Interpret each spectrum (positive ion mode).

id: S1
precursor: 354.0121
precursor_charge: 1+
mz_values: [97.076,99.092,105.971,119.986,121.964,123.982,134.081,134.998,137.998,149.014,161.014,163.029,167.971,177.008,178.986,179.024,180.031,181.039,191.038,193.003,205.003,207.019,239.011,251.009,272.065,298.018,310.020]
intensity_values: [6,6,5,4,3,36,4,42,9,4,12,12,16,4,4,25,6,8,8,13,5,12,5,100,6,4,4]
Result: Reads as iron adduct ion (FeC9H16NO10+). Observed at 0.4 min.

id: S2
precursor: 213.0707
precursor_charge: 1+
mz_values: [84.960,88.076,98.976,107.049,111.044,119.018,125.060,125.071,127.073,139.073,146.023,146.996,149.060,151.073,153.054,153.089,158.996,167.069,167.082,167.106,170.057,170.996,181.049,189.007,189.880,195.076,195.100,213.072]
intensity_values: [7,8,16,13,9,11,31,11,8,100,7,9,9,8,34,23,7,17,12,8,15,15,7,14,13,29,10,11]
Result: Tentative composition C17H9+. May be an in-source fragment. Some main peaks are unassigned, so the spectrum may be mixed. Observed at 0.4 min.

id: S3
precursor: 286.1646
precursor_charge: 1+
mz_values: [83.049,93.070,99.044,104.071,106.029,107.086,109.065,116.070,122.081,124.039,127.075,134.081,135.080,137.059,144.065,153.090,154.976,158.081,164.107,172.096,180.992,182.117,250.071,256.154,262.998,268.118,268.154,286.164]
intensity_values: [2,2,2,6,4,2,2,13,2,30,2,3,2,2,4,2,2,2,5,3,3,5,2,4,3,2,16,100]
ann: ["C5H7O+","C7H9+","C5H7O2+","C4H10NO2+","C6H4NO+","C8H11+","C7H9O+","C5H10NO2+","C4H12NO3+","C6H6NO2+","C7H11O2+","C5H12NO3+",null,"C8H9O2+","C6H10NO3+","C9H13O2+",null,"C7H12NO3+","C10H14NO+","C8H14NO3+",null,"C10H16NO2+",null,"C13H22NO4+ loss of CH2O",null,null,"C14H22NO4+ loss of H2O","C14H24NO5+ precursor"]
Result: Tentative composition C14H24NO5+. This spectrum alone may not be enough to confirm it. Observed at 0.4 min.

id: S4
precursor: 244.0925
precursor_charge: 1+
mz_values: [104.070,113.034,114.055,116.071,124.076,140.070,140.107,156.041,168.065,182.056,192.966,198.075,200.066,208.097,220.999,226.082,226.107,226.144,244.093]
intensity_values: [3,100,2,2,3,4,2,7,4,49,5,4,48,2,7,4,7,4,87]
ann: [null,"C4H5N2O2+",null,null,null,"C7H10NO2+",null,"C5H6N3O3+ loss of C4H8O2","C8H10NO3+ loss of CH4N2O2","C7H8N3O3+ loss of C2H6O2",null,null,"C7H10N3O4+ loss of C2H4O",null,null,null,null,null,"C9H14N3O5+ precursor"]
Result: Tentative composition C9H14N3O5+. A better scan would help confirm this. Observed at 0.5 min.

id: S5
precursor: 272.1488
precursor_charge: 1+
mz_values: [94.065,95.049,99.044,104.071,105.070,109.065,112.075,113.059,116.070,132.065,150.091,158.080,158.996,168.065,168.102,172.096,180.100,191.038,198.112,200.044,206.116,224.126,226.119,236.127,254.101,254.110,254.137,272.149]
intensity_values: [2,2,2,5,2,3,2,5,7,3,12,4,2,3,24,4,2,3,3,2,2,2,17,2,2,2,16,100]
ann: ["C6H8N+","C6H7O+","C5H7O2+","C4H10NO2+","C8H9+","C7H9O+","C6H10NO+","C6H9O2+","C5H10NO2+","C5H10NO3+","C9H12NO+","C7H12NO3+",null,"C8H10NO3+","C9H14NO2+","C8H14NO3+",null,null,"C10H16NO3+ loss of C3H6O2",null,null,null,"C12H18O4+•","C13H18NO3+ loss of 2 H2O",null,null,null,"C13H22NO5+ precursor"]
Result: Tentative composition C13H22NO5+. Observed at 0.5 min.
Ranked candidates for C13H21NO5 [M+H]+: CC1(C)CC(=O)C(C=NC(CO)(CO)CO)=C(O)C1 (31%); none of these (69%)

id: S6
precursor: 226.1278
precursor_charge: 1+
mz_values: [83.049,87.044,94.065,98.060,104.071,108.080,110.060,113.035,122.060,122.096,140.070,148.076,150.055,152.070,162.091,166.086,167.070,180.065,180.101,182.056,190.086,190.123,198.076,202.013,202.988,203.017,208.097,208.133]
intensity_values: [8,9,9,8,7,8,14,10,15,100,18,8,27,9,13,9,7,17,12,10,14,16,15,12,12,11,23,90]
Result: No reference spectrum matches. No confident formula. Fragments with one fitting formula: 122.096 C8H12N+, 122.060 C7H8NO+, 110.060 C6H8NO+, 104.071 C4H10NO2+, 94.065 C6H8N+, 83.049 C5H7O+. Observed at 0.5 min.

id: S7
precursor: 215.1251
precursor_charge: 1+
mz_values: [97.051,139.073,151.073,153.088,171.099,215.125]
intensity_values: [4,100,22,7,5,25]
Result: [M+H]+ of C7H14N6O2; a weak lead is 2-N,4-N-bis(methoxymethyl)-1,3,5-triazine-2,4,6-triamine, COCNc1nc(N)nc(NCOC)n1 or something close to it. Observed at 0.5 min.
Ranked candidates for C7H14N6O2 [M+H]+: 2-N,2-N-bis(methoxymethyl)-1,3,5-triazine-2,4,6-triamine, COCN(COC)c1nc(N)nc(N)n1 (30%); 2-N,4-N-bis(methoxymethyl)-1,3,5-triazine-2,4,6-triamine, COCNc1nc(N)nc(NCOC)n1 (30%); none of these (40%)

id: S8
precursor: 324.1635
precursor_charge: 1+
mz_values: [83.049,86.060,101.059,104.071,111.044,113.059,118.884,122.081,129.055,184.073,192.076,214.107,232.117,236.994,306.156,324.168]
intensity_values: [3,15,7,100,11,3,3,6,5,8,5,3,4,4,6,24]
ann: [null,"C4H8NO+","C5H9O2+","C4H10NO2+","C6H7O2+",null,null,"C4H12NO3+","C6H9O3+",null,null,null,null,null,null,"C13H26NO8+ precursor"]
Result: Ion C13H26NO8+, likely [M+H]+ of C13H25NO8; structure open. Observed at 0.5 min.

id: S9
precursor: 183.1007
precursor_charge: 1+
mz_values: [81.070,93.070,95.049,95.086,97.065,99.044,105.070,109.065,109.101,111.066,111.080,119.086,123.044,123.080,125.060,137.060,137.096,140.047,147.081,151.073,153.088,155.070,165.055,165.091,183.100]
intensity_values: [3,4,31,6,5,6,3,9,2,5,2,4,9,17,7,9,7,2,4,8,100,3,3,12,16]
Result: Ion C10H15O3+, likely [M+H]+ of C10H14O3; structure open. Observed at 0.5 min.

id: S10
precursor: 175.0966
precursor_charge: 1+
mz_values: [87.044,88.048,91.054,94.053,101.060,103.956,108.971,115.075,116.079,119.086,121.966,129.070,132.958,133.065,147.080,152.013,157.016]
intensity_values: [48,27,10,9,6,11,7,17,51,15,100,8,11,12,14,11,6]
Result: Tentative composition C8H15O4+. A better scan would help confirm this. Some main peaks are unassigned, so the spectrum may be mixed. Observed at 0.5 min.

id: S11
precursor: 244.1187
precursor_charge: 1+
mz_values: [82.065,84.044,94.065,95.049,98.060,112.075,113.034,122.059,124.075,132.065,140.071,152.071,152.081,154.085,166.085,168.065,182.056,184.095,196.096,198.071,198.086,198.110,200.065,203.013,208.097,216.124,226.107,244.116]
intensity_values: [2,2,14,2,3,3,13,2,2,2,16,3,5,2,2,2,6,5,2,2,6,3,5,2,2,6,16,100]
ann: ["C5H8N+","C4H6NO+","C6H8N+","C6H7O+","C5H8NO+","C6H10NO+",null,"C7H8NO+",null,"C5H10NO3+","C7H10NO2+","C8H10NO2+ loss of C3H8O3",null,"C8H12NO2+ loss of C3H6O3",null,"C8H10NO3+ loss of C3H8O2",null,null,"C10H14NO3+ loss of CH4O2",null,null,null,null,null,"C11H14NO3+ loss of 2 H2O","C10H18NO4+ loss of CO","C11H16NO4+ loss of H2O","C11H18NO5+ precursor"]
Result: Tentative composition C11H18NO5+. Observed at 0.6 min.

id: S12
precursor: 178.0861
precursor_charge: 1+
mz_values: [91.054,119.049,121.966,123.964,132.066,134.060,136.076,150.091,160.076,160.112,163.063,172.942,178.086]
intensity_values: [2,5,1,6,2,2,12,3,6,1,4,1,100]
ann: ["C7H7+ loss of C3H5NO2","C8H7O+ loss of C2H5NO",null,null,null,"C8H8NO+ loss of C2H4O","C8H10NO+ loss of C2H2O","C9H12NO+ loss of CO","C10H10NO+ loss of H2O",null,"C9H9NO2+•",null,"C10H12NO2+ precursor"]
Result: Ion C10H12NO2+, likely [M+H]+ of C10H11NO2; structure open. Observed at 0.7 min.
Ranked candidates for C10H11NO2 [M+H]+: 5-Hydroxytryptophol, OCCc1c[nH]c2ccc(O)cc12 (14%); none of these (86%)

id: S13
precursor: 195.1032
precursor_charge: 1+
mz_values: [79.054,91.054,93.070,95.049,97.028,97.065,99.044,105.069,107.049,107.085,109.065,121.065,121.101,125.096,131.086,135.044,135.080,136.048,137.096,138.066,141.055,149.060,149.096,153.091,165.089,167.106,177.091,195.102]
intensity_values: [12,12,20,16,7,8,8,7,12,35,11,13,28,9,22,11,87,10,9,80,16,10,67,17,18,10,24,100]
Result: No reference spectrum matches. No confident formula. Fragments with one fitting formula: 153.091 C9H13O2+, 149.096 C10H13O+, 141.055 C7H9O3+, 137.096 C9H13O+, 131.086 C10H11+, 121.065 C8H9O+, 109.065 C7H9O+, 107.085 C8H11+, 107.049 C7H7O+, 99.044 C5H7O2+, 97.065 C6H9O+, 97.028 C5H5O2+, 95.049 C6H7O+, 93.070 C7H9+, 91.054 C7H7+, 79.054 C6H7+. Observed at 1.4 min.

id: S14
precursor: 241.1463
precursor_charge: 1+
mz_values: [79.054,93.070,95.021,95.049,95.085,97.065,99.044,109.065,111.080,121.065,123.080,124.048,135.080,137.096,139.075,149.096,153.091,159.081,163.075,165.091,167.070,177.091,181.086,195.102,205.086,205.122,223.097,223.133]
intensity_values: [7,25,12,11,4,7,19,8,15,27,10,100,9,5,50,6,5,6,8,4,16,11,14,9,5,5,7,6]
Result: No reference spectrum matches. No confident formula. Fragments with one fitting formula: 93.070 C7H9+, 79.054 C6H7+. Observed at 2.0 min.

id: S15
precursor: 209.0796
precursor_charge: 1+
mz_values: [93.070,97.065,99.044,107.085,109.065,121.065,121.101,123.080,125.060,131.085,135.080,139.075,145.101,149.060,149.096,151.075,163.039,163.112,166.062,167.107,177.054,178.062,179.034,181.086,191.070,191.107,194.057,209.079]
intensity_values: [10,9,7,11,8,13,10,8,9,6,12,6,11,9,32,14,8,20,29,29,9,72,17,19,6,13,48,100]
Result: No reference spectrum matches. No confident formula. Neutral losses: CO to 181.086, CH4O to 177.054, C2H6O to 163.039, C2H4O2 to 149.060. Fragments with one fitting formula: 149.096 C10H13O+, 131.085 C10H11+, 125.060 C7H9O2+, 121.065 C8H9O+, 109.065 C7H9O+, 107.085 C8H11+, 99.044 C5H7O2+, 97.065 C6H9O+, 93.070 C7H9+. Observed at 2.1 min.

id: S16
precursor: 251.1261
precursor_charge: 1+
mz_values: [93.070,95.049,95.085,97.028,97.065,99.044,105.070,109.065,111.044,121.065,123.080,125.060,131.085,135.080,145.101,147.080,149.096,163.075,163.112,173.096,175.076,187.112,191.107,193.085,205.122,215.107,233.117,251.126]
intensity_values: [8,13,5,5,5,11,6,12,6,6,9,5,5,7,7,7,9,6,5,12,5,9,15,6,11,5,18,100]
ann: ["C7H9+","C6H7O+","C7H11+","C5H5O2+","C6H9O+","C5H7O2+","C8H9+","C7H9O+","C6H7O2+","C8H9O+",null,"C7H9O2+","C10H11+",null,"C11H13+","C10H11O+","C10H13O+","C10H11O2+ loss of C2H9NaO2","C11H15O+ loss of CH5NaO3","C12H13O+ loss of H7NaO3",null,null,"C12H15O2+ loss of H5NaO2",null,null,null,null,"C12H20NaO4+ precursor"]
Result: Ion C12H20NaO4+, likely [M+Na]+ of C12H20O4; structure open. A better scan would help confirm this. Observed at 2.3 min.

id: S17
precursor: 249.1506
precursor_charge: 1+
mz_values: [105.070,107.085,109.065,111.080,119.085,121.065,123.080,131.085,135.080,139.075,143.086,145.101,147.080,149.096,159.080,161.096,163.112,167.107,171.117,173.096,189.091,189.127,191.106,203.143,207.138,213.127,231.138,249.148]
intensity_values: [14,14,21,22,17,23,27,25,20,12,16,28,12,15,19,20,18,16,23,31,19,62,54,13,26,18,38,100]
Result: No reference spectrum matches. No confident formula. Fragments with one fitting formula: 171.117 C13H15+. Observed at 2.4 min.

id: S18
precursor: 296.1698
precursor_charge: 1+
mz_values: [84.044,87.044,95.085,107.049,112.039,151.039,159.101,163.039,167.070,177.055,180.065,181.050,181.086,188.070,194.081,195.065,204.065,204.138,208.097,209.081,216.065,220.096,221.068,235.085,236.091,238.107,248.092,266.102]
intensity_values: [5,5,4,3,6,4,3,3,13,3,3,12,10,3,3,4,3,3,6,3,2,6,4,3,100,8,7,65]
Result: Tentative composition C12H26NO7+. A better scan would help confirm this. Some main peaks are unassigned, so the spectrum may be mixed. Observed at 2.4 min.

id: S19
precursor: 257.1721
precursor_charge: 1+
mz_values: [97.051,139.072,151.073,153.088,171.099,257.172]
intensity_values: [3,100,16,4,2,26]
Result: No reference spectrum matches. No confident formula. Observed at 2.8 min.

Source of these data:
Organism listed for the study: Homo sapiens
Mass spectrometer: Q Exactive
This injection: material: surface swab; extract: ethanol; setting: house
Title: Homechem LCMS data
Keywords: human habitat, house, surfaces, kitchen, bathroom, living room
